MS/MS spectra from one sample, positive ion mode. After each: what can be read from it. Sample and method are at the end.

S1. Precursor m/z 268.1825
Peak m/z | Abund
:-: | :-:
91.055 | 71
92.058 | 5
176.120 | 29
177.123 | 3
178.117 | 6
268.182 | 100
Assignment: C16H27ClN+; most likely C16H27ClN as [M]+. No structure assigned. Likely class: Benzene and substituted derivatives. Estimated probability 0.87. Eluted at 4.2 min.
Chance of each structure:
C[N+](C)(CCCCCCCCl)Cc1ccccc1 as [M]+ (in silico) (0.15)
N-benzyl-N-(2-chloroethyl)heptan-1-amine, CCCCCCCN(CCCl)Cc1ccccc1 as [M+H]+ (0.08)
none of these (0.77)
Peak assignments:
91.055: C7H7+ (C9H20ClN lost)
176.120: C9H19ClN+ (C7H8 lost)
268.182: C16H27ClN+ precursor

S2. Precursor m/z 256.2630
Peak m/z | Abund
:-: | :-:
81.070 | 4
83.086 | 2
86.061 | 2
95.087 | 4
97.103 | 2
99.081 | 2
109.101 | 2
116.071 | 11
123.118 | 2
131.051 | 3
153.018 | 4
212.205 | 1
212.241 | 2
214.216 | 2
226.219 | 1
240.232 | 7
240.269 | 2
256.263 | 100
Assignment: C16H34NO+; most likely C16H33NO as [M+H]+. No structure assigned. Eluted at 4.5 min.

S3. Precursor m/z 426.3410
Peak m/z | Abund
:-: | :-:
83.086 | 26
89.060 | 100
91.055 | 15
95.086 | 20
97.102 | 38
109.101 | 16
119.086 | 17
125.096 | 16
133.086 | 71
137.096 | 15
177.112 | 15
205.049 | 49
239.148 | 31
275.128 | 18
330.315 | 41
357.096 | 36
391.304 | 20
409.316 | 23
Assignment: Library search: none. Formula: undetermined. Mass differences fit NH3 to 409.316, H2O + NH3 to 391.304. Small ions: 119.086 C9H11+, 109.101 C8H13+, 97.102 C7H13+, 95.086 C7H11+, 91.055 C7H7+, 89.060 C4H9O2+, 83.086 C6H11+. Often a marker: 89.060 (polyethylene glycol unit); isomers are possible. Eluted at 4.1 min.

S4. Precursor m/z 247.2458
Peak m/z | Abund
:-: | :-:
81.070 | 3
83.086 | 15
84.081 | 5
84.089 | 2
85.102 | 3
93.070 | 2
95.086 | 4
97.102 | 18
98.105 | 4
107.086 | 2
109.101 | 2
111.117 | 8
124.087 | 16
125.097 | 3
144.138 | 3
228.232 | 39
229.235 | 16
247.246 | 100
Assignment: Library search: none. Formula: undetermined. Eluted at 4.0 min.

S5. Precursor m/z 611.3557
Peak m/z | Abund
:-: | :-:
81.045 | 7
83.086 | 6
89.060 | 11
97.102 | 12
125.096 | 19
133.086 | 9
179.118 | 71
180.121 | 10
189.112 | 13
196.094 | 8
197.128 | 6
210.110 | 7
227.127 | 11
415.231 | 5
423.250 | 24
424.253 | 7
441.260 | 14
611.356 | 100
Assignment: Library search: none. Formula: undetermined. Small ions: 125.096 C8H13O+, 97.102 C7H13+, 89.060 C4H9O2+, 83.086 C6H11+, 81.045 C4H5N2+. Often a marker: 89.060 (polyethylene glycol unit); isomers are possible. Eluted at 4.4 min.

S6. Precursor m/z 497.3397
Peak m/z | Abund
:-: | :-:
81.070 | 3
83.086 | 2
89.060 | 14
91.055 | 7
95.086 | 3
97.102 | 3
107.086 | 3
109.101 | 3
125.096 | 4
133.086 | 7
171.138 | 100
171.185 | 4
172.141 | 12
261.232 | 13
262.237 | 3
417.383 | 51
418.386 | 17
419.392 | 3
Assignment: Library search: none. Candidate ion formulas, none certain: C27H49N2O4S+ (score 0.24, explains 84%). Mass differences fit SO3 to 417.383. Small ions: 91.055 C7H7+, 89.060 C4H9O2+. Eluted at 4.6 min.

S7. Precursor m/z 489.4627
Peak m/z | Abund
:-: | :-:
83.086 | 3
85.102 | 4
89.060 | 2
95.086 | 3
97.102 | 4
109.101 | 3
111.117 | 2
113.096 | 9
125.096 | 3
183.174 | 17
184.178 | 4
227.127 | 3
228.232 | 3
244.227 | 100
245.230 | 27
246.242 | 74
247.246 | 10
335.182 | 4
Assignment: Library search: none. Candidate ion formulas, none certain: C28H61N2O4+ (score 0.09, explains 76%). Small ions: 113.096 C7H13O+. Eluted at 4.1 min.

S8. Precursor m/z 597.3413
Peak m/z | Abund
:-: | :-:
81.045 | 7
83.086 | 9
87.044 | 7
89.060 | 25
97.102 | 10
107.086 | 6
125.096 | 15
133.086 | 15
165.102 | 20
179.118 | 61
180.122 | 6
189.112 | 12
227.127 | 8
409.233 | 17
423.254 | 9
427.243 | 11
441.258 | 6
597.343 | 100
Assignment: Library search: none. Formula: undetermined. Small ions: 125.096 C8H13O+, 107.086 C8H11+, 97.102 C7H13+, 89.060 C4H9O2+, 87.044 C4H7O2+, 83.086 C6H11+, 81.045 C4H5N2+. Often a marker: 89.060 (polyethylene glycol unit); isomers are possible. Eluted at 4.3 min.

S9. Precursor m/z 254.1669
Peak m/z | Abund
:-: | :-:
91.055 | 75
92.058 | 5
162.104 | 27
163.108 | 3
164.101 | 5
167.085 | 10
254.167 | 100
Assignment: Tentative composition C15H25ClN+. Likely class: Benzene and substituted derivatives. Estimated probability 0.64. Eluted at 3.9 min.
Peak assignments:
91.055: C7H7+ (C8H18ClN lost)
162.104: C8H17ClN+ (C7H8 lost)
254.167: C15H25ClN+ precursor

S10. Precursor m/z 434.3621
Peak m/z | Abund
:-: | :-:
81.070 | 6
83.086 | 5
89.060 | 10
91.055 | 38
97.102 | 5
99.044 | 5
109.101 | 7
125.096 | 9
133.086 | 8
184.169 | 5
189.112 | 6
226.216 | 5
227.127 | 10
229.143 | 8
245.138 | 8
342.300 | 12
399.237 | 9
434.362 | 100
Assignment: Tentative composition C27H48NO3+. Estimated probability 0.87. Eluted at 4.1 min.
Chance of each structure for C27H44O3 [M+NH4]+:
Tacalcitol, C=C1C(=CC=C2CCCC3(C)C2CCC3C(C)CCC(O)C(C)C)CC(O)CC1O (0.20)
none of these (0.80)
Peak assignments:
81.070: C6H9+
83.086: C6H11+
91.055: C7H7+
97.102: C7H13+
99.044: C5H7O2+
109.101: C8H13+
125.096: C8H13O+
184.169: C11H22NO+
226.216: C14H28NO+
342.300: C20H40NO3+ (C7H8 lost)
434.362: C27H48NO3+ precursor

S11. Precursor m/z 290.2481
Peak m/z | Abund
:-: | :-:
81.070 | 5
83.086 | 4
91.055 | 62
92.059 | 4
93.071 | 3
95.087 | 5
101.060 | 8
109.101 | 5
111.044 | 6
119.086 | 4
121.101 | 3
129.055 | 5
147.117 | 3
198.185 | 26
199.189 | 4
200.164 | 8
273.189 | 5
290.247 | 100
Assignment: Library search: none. Candidate ion formulas, none certain: C19H32NO+ (score 0.72, explains 53%). Top candidate: [M+H]+ of C19H31NO. Assuming C19H32NO+: main product ions: 198.185 C12H24NO+, 147.117 C11H15+, 121.101 C9H13+, 119.086 C9H11+, 109.101 C8H13+, 91.055 C7H7+, 83.086 C6H11+, 81.070 C6H9+. Eluted at 4.0 min.

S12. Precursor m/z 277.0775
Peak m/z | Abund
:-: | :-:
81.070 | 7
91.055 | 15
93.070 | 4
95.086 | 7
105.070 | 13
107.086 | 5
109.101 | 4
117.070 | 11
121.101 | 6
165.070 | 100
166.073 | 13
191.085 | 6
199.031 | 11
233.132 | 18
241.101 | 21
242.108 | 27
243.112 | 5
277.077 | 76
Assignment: [M+H-H2O]+ of C19H15ClO; best candidate, uncertain: (2-Chlorophenyl)diphenylmethanol, OC(c1ccccc1)(c1ccccc1)c1ccccc1Cl. Likely class: Triphenyl compounds. Estimated probability 0.68. Eluted at 4.5 min.
Chance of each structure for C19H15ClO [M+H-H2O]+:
(2-Chlorophenyl)diphenylmethanol, OC(c1ccccc1)(c1ccccc1)c1ccccc1Cl (0.68)
(4-chlorophenyl)-diphenylmethanol, OC(c1ccccc1)(c1ccccc1)c1ccc(Cl)cc1 (0.03)
none of these (0.29)
Peak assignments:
91.055: C7H7+ (C12H7Cl lost)
105.070: C8H9+ (C11H5Cl lost)
117.070: C9H9+ (C10H5Cl lost)
165.070: C13H9+ (C6H5Cl lost)
191.085: C15H11+ (C4H3Cl lost)
199.031: C13H8Cl+ (C6H6 lost)
241.101: C19H13+ (HCl lost)
242.108: C19H14+•
277.077: C19H14Cl+ precursor

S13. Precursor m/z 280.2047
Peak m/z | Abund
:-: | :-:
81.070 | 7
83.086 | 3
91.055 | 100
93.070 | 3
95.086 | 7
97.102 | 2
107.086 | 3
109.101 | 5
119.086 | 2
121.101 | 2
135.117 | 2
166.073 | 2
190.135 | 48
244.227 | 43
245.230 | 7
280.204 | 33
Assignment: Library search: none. Formula: undetermined. Small ions: 95.086 C7H11+, 91.055 C7H7+, 81.070 C6H9+. Often a marker: 91.055 (benzyl or tropylium); isomers are possible. Eluted at 4.5 min.

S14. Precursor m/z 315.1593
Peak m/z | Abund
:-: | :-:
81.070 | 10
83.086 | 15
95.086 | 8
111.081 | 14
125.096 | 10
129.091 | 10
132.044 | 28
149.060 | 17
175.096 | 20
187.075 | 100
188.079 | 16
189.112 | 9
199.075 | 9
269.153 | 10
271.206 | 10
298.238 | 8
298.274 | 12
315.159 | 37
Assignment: C19H23O4+; most likely C19H22O4 as [M+H]+. No structure assigned. Estimated probability 0.88. Eluted at 4.2 min.
Chance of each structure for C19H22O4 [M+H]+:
CC(=O)c1ccc2c(c1)C(=O)CC1C(C)(C(=O)O)CCCC21C (0.26)
none of these (0.74)
Peak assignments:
81.070: C6H9+
83.086: C6H11+
95.086: C7H11+
111.081: C7H11O+
125.096: C8H13O+ (C11H10O3 lost)
129.091: C7H13O2+ (C12H10O2 lost)
149.060: C9H9O2+ (C10H14O2 lost)
175.096: C8H15O4+ (C11H8 lost)
187.075: C12H11O2+ (C7H12O2 lost)
189.112: C9H17O4+ (C10H6 lost)
199.075: C13H11O2+ (C6H12O2 lost)
269.153: C18H21O2+ (CH2O2 lost)
315.159: C19H23O4+ precursor

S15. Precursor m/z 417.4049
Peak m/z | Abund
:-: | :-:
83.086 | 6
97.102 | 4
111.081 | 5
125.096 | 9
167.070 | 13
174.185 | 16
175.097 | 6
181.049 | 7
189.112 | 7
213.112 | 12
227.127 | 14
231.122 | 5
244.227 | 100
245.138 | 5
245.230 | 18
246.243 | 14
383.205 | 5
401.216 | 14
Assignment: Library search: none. Formula: undetermined. Small ions: 174.185 C10H24NO+, 125.096 C8H13O+, 83.086 C6H11+. Eluted at 3.9 min.

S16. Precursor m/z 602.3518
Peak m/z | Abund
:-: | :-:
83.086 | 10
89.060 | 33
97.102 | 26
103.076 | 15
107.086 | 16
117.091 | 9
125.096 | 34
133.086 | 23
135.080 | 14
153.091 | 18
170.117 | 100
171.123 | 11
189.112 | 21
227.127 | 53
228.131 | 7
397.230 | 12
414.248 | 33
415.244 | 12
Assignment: Tentative composition C30H52NO11+. Estimated probability 0.67. Eluted at 4.2 min.
Peak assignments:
83.086: C6H11+
89.060: C4H9O2+
97.102: C7H13+
103.076: C5H11O2+
107.086: C8H11+
117.091: C6H13O2+
125.096: C8H13O+
135.080: C9H11O+
153.091: C9H13O2+
170.117: C9H16NO2+
189.112: C9H17O4+
227.127: C12H19O4+
414.248: C21H36NO7+ (C9H16O4 lost)

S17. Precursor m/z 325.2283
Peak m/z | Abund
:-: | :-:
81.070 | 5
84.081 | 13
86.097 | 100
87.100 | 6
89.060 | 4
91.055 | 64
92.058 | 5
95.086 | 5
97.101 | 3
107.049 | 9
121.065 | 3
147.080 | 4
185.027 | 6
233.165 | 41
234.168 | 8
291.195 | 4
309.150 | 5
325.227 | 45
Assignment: Likely Denatonium, CC[N+](CC)(CC(=O)Nc1c(C)cccc1C)Cc1ccccc1 or a close isomer (C21H29N2O, [M]+). Estimated probability 0.85. Eluted at 4.1 min.
Chance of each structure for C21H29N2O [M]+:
Denatonium, CC[N+](CC)(CC(=O)Nc1c(C)cccc1C)Cc1ccccc1 (0.40)
none of these (0.60)
Peak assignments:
81.070: C6H9+
84.081: C5H10N+
86.097: C5H12N+
91.055: C7H7+
95.086: C7H11+
107.049: C7H7O+
147.080: C10H11O+ (C11H18N2 lost)
233.165: C14H21N2O+ (C7H8 lost)
325.227: C21H29N2O+ precursor

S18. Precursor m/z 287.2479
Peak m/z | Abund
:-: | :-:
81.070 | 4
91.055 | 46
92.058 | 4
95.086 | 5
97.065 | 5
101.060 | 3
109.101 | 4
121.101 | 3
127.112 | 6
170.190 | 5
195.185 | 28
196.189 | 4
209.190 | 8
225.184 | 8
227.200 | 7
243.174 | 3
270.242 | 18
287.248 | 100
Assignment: Tentative composition C19H31N2+. Estimated probability 0.60. Eluted at 4.1 min.
Peak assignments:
81.070: C6H9+
91.055: C7H7+ (C12H24N2 lost)
95.086: C7H11+ (C12H20N2 lost)
109.101: C8H13+ (C11H18N2 lost)
121.101: C9H13+ (C10H18N2 lost)
170.190: C11H24N+ (C8H7N lost)
195.185: C12H23N2+ (C7H8 lost)
287.248: C19H31N2+ precursor

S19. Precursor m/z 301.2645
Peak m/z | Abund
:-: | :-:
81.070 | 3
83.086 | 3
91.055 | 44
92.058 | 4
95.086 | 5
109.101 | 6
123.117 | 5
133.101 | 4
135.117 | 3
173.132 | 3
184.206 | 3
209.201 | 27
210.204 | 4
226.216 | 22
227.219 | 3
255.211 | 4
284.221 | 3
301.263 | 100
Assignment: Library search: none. Formula: undetermined. Small ions: 173.132 C13H17+, 135.117 C10H15+, 123.117 C9H15+, 109.101 C8H13+, 95.086 C7H11+, 91.055 C7H7+, 83.086 C6H11+, 81.070 C6H9+. Often a marker: 91.055 (benzyl or tropylium); isomers are possible. Eluted at 4.5 min.

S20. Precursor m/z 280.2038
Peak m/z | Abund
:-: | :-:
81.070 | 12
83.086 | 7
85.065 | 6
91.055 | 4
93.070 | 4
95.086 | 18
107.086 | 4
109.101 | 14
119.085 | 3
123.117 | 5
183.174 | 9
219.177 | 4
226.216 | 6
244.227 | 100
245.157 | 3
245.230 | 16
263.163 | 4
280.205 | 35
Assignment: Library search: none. Formula: undetermined. Mass differences fit HCl to 244.227. Small ions: 123.117 C9H15+, 109.101 C8H13+, 95.086 C7H11+, 85.065 C5H9O+, 83.086 C6H11+, 81.070 C6H9+. Eluted at 4.1 min.

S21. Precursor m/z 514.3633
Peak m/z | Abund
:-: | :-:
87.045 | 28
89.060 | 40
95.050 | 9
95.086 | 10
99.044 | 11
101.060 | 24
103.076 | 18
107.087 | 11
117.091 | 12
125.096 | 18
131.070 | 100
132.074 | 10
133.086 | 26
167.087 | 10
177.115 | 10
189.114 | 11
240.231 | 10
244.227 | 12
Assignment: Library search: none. Formula: undetermined. Small ions: 125.096 C8H13O+, 117.091 C6H13O2+, 103.076 C5H11O2+, 101.060 C5H9O2+, 99.044 C5H7O2+, 95.086 C7H11+, 89.060 C4H9O2+, 87.045 C4H7O2+. Often a marker: 89.060 (polyethylene glycol unit); isomers are possible. Eluted at 4.0 min.

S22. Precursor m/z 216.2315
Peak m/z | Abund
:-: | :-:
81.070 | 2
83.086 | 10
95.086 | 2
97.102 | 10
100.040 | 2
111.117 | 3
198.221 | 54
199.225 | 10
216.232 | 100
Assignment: A weak lead: SPB 13:0;O, C13H29NO, [M+H]+. Estimated probability 0.58. Eluted at 4.4 min.
Peak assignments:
81.070: C6H9+ (C7H21NO lost)
83.086: C6H11+ (C7H19NO lost)
95.086: C7H11+ (C6H19NO lost)
97.102: C7H13+ (C6H17NO lost)
111.117: C8H15+ (C5H15NO lost)
198.221: C13H28N+ (H2O lost)
216.232: C13H30NO+ precursor

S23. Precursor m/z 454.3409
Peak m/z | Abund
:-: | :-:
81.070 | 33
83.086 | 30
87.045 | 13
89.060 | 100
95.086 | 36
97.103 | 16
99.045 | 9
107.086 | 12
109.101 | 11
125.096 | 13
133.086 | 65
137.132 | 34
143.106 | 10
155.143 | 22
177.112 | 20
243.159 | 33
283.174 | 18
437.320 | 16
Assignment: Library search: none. Formula: undetermined. Small ions: 155.143 C10H19O+, 137.132 C10H17+, 125.096 C8H13O+, 109.101 C8H13+, 107.086 C8H11+, 95.086 C7H11+, 89.060 C4H9O2+, 87.045 C4H7O2+, 83.086 C6H11+, 81.070 C6H9+. Often a marker: 89.060 (polyethylene glycol unit); isomers are possible. Eluted at 3.9 min.

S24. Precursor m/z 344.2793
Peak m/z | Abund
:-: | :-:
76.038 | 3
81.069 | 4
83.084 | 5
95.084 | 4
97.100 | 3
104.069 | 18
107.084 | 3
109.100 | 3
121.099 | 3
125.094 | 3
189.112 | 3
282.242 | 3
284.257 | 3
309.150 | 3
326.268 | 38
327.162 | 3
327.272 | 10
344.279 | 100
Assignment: The ion is C19H38NO4+. Eluted at 4.1 min.

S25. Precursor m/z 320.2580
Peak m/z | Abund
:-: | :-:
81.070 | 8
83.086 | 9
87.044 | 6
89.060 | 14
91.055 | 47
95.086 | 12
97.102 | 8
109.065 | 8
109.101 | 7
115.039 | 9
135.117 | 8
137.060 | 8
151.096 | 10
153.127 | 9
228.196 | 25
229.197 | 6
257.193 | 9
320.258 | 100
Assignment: C20H34NO2+; most likely C20H34NO2 as [M]+. No structure assigned. Estimated probability 0.82. Eluted at 4.1 min.
Chance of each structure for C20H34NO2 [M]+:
C[N+](C)(CCCCCCCCCCC(=O)O)Cc1ccccc1 (in silico) (0.24)
none of these (0.76)
Peak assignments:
81.070: C6H9+
83.086: C6H11+
87.044: C4H7O2+
91.055: C7H7+
95.086: C7H11+
97.102: C7H13+
109.065: C7H9O+
109.101: C8H13+
135.117: C10H15+ (C10H19NO2 lost)
137.060: C8H9O2+ (C12H25N lost)
153.127: C10H17O+ (C10H17NO lost)
228.196: C13H26NO2+ (C7H8 lost)
320.258: C20H34NO2+ precursor

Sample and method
Source given for the study: environmental samples
Instrument: Q Exactive
Sample metadata: setting: roommates apartment; material: surface swab; extract: 50% ethanol swab
Study: MS Human Habitat Group 4
MassIVE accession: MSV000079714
